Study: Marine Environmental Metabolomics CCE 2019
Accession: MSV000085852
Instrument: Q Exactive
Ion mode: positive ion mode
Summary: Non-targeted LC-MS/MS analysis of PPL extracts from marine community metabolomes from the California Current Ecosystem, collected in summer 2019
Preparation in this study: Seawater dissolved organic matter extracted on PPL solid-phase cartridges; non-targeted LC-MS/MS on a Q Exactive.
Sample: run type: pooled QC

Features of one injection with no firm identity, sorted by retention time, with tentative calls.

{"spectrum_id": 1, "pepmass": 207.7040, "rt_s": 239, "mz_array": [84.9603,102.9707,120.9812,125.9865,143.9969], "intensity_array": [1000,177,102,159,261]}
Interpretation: Likely inorganic or metal-containing ion.

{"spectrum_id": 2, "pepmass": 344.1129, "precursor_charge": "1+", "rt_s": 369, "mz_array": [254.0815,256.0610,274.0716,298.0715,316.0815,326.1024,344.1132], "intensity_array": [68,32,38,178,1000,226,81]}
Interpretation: Ion C18H18NO6+, likely [M+H]+ of C18H17NO6; structure open.

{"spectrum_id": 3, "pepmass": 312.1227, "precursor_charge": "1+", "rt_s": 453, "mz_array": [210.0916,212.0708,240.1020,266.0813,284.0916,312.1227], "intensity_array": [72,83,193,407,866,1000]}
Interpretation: Ion C18H18NO4+, likely [M+H]+ of C18H17NO4; structure open.

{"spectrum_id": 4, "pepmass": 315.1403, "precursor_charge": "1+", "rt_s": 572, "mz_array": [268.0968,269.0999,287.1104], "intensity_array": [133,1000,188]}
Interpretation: Neutral losses: C2H4 to 287.1104, C2H6O to 269.0999.

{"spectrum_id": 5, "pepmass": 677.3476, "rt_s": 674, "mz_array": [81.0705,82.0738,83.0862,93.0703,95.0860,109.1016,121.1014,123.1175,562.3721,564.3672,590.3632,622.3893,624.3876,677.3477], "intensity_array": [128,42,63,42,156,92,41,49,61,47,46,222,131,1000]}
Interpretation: Fragments with one fitting formula: 123.1175 C9H15+, 121.1014 C9H13+, 109.1016 C8H13+, 95.0860 C7H11+, 93.0703 C7H9+, 83.0862 C6H11+, 81.0705 C6H9+.
